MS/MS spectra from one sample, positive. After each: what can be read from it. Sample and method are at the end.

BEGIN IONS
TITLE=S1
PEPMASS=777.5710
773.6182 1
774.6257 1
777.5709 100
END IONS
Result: Tentative composition C40H82NaO12+. This ion alone may not settle the call. Retention 8.2 min.

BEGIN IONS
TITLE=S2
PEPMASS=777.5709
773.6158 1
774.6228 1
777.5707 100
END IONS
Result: Tentative composition C40H82NaO12+. This ion alone may not settle the call. Retention 8.2 min.

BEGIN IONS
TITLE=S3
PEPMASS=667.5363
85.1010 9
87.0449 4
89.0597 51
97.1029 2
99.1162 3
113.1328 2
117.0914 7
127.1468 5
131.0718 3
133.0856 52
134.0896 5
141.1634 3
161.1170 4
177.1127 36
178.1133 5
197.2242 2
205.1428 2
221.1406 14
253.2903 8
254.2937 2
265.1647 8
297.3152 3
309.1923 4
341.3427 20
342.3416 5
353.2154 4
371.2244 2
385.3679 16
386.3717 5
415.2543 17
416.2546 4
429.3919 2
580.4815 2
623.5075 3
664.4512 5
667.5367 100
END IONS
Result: Tentatively CCCCCCCCCCCCCCCCCCOCCOCCOCCOCCOCCOCCOCCOCCOCCO or a related isomer (C36H74O10, [M+H]+). Confidence 0.51. Retention 8.3 min.
Possible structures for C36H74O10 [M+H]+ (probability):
  CCCCCCCCCCCCCCCCCCOCCOCCOCCOCCOCCOCCOCCOCCOCCO: 0.40
  none of these: 0.60
Peak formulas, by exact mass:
  667.5367 C36H75O10+ precursor
  623.5075 C34H71O9+
  429.3919 C26H53O4+
  353.2154 C16H33O8+
  297.3152 C20H41O+
  265.1647 C12H25O6+
  205.1428 C10H21O4+
  161.1170 C8H17O3+
  141.1634 C10H21+
  117.0914 C6H13O2+
  113.1328 C8H17+
  99.1162 C7H15+
  85.1010 C6H13+

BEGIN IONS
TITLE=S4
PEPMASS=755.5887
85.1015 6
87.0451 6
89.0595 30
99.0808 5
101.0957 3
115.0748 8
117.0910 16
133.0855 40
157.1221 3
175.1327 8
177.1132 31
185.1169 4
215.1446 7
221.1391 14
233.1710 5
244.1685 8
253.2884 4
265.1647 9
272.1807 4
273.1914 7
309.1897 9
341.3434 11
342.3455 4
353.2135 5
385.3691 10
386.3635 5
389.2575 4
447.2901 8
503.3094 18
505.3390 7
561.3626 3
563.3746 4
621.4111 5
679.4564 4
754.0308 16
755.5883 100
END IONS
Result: Tentative composition C40H83O12+. A better scan would help confirm this. Retention 8.2 min.

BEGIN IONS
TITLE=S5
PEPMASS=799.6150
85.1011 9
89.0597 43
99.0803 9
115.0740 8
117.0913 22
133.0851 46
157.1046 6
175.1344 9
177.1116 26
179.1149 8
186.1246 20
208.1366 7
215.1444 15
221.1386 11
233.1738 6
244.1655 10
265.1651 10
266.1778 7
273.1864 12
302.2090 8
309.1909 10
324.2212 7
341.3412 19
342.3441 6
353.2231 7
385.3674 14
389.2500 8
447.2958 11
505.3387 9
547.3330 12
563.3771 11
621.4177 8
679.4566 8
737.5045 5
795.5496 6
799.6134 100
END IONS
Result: Likely formula C42H86O13 ([M+H]+, ion C42H87O13+). Confidence 0.73. Retention 8.2 min.
Possible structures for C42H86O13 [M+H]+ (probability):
  CCCCCCCCCCCCCCCCCCOCCOCCOCCOCCOCCOCCOCCOCCOCCOCCOCCOCCO: 0.35
  CCCCCCCCCCCCCCCCOCC(C)OCC(C)OCCOCCOCCOCCOCCOCCOCCOCCOCCOCCO (in silico): 0.03
  none of these: 0.62
Peak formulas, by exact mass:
  799.6134 C42H87O13+ precursor
  385.3674 C24H49O3+
  341.3412 C22H45O2+
  309.1909 C14H29O7+
  233.1738 C12H25O4+
  221.1386 C10H21O5+
  177.1116 C8H17O4+
  133.0851 C6H13O3+
  117.0913 C6H13O2+
  99.0803 C6H11O+
  89.0597 C4H9O2+
  85.1011 C6H13+

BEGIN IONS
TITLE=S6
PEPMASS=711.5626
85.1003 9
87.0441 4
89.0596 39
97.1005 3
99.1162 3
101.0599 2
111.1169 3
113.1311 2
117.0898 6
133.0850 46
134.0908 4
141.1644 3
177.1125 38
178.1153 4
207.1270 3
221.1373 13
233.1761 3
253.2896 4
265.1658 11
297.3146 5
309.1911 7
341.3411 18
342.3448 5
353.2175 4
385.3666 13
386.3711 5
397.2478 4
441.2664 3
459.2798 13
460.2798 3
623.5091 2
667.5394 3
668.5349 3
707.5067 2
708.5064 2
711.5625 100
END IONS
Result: Likely formula C38H78O11 ([M+H]+, ion C38H79O11+). Likely class: Organooxygen compounds. Confidence 0.81. Retention 8.2 min.
Possible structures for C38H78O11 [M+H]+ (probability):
  CCCCCCCCCCCCCCCCCCOCCOCCOCCOCCOCCOCCOCCOCCOCCOCCO: 0.44
  none of these: 0.56
Peak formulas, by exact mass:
  711.5625 C38H79O11+ precursor
  623.5091 C34H71O9+
  459.2798 C20H43O11+
  385.3666 C24H49O3+
  341.3411 C22H45O2+
  297.3146 C20H41O+
  141.1644 C10H21+
  117.0898 C6H13O2+
  111.1169 C8H15+
  101.0599 C5H9O2+
  99.1162 C7H15+
  97.1005 C7H13+
  87.0441 C4H7O2+
  85.1003 C6H13+

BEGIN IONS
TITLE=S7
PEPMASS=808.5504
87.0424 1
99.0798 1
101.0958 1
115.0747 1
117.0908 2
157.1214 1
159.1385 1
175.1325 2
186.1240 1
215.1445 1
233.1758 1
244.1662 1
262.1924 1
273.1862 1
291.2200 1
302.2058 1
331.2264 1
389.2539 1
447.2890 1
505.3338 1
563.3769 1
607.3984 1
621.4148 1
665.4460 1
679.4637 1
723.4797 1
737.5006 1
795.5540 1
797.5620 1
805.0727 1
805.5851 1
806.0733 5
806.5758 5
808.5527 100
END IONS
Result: Fragments with one fitting formula: 157.1214 C9H17O2+, 117.0908 C6H13O2+, 115.0747 C6H11O2+, 101.0958 C6H13O+, 99.0798 C6H11O+. Formula: undetermined. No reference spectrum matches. Retention 8.3 min.

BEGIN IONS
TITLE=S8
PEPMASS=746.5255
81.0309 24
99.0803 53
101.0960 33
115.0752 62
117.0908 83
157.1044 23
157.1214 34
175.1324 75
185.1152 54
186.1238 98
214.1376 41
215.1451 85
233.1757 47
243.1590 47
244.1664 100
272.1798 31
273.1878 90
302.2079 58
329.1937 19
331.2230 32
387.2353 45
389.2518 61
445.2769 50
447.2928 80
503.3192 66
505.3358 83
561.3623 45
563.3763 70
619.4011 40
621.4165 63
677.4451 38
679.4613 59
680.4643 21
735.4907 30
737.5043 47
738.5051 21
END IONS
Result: Fragments with one fitting formula: 157.1214 C9H17O2+, 117.0908 C6H13O2+, 115.0752 C6H11O2+, 101.0960 C6H13O+, 99.0803 C6H11O+. Formula: undetermined. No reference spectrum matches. Retention 8.2 min.

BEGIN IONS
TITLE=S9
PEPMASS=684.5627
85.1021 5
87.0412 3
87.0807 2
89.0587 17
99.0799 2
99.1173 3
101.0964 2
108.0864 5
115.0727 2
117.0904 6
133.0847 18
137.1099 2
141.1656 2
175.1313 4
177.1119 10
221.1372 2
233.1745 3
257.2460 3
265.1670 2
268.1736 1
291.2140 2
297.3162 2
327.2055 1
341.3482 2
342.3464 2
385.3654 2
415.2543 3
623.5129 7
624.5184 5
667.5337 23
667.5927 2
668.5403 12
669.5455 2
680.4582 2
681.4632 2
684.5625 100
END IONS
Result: Likely formula C36H74O10 ([M+NH4]+, ion C36H78NO10+). A better scan would help confirm this. Confidence 0.82. Retention 8.3 min.
Possible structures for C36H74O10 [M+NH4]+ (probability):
  CCCCCCCCCCCCCCCCCCOCCOCCOCCOCCOCCOCCOCCOCCOCCO: 0.34
  none of these: 0.66
Peak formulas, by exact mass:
  684.5625 C36H78NO10+ precursor
  667.5337 C36H75O10+
  257.2460 C16H33O2+
  233.1745 C12H25O4+
  117.0904 C6H13O2+
  101.0964 C6H13O+
  99.1173 C7H15+
  99.0799 C6H11O+
  87.0807 C5H11O+

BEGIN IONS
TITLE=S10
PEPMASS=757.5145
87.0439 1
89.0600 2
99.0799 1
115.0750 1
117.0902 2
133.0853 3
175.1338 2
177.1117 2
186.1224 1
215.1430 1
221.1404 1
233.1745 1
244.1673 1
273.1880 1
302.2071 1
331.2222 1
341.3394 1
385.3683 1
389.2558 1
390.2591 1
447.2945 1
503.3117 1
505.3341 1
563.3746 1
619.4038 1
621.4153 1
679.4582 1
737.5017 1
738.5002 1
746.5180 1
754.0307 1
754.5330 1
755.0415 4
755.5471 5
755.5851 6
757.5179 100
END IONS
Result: Fragments with one fitting formula: 133.0853 C6H13O3+, 115.0750 C6H11O2+, 99.0799 C6H11O+, 89.0600 C4H9O2+, 87.0439 C4H7O2+. Commonly read as 133.0853 (polyethylene glycol unit), 89.0600 (polyethylene glycol unit), though other structures fit. Formula: undetermined. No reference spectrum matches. Retention 8.2 min.

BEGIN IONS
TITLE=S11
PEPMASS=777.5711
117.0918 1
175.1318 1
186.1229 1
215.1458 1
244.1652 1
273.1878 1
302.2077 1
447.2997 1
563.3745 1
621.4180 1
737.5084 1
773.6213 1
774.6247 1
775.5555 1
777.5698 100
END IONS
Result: Tentative composition C40H82NaO12+. This ion alone may not settle the call. Retention 8.2 min.

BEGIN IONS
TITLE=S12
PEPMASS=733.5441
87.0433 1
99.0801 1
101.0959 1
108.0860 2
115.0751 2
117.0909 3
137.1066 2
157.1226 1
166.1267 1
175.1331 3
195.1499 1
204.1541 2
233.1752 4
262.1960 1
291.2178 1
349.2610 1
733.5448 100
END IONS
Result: Ion formula C38H78NaO11+; adduct and structure open. This ion alone may not settle the call. Retention 8.2 min.

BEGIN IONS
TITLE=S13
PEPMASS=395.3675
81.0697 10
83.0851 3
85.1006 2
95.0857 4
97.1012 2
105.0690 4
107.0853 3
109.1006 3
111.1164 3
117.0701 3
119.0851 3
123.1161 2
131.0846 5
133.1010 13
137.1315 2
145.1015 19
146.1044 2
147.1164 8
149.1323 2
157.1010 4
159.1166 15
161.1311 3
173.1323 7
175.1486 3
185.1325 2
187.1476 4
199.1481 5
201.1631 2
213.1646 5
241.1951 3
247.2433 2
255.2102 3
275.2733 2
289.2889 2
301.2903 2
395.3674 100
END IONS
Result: Tentative composition C29H47+. Likely class: Steroids and steroid derivatives. Confidence 0.88. Retention 8.2 min.
Possible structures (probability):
  Ikshusterol, CCC(CCC(C)C1CCC2C3C(O)C=C4CC(O)CCC4(C)C3CCC12C)C(C)C as [M+H-2H2O]+: 0.19
  Stigmast-4-ene-3,6-diol, CCC(CCC(C)C1CCC2C3CC(O)C4=CC(O)CCC4(C)C3CCC12C)C(C)C as [M+H-2H2O]+: 0.04
  CCC(CCC(C)C1CCC2C3C=CC4=CC=CCC4(C)C3CCC12C)C(C)C as [M+H]+: 0.04
  none of these: 0.73
Peak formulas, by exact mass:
  395.3674 C29H47+ precursor
  289.2889 C21H37+
  275.2733 C20H35+
  255.2102 C19H27+
  241.1951 C18H25+
  201.1631 C15H21+
  199.1481 C15H19+
  187.1476 C14H19+
  185.1325 C14H17+
  175.1486 C13H19+
  173.1323 C13H17+
  161.1311 C12H17+
  159.1166 C12H15+
  157.1010 C12H13+
  149.1323 C11H17+
  147.1164 C11H15+
  145.1015 C11H13+
  137.1315 C10H17+
  133.1010 C10H13+
  131.0846 C10H11+
  123.1161 C9H15+
  119.0851 C9H11+
  117.0701 C9H9+
  111.1164 C8H15+
  109.1006 C8H13+
  107.0853 C8H11+
  105.0690 C8H9+
  97.1012 C7H13+
  95.0857 C7H11+
  85.1006 C6H13+
  83.0851 C6H11+
  81.0697 C6H9+

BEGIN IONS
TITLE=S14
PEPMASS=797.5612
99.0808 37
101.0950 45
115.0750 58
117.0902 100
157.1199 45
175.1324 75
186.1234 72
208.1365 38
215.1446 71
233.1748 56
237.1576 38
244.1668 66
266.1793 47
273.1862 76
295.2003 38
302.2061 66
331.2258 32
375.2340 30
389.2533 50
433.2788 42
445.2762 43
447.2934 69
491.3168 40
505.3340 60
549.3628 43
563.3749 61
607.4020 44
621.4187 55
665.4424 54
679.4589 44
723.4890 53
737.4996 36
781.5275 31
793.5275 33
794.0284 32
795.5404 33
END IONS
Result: Fragments with one fitting formula: 115.0750 C6H11O2+. Formula: undetermined. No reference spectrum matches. Retention 8.3 min.

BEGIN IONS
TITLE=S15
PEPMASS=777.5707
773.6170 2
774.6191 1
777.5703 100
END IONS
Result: Tentative composition C40H82NaO12+. This ion alone may not settle the call. Retention 8.2 min.
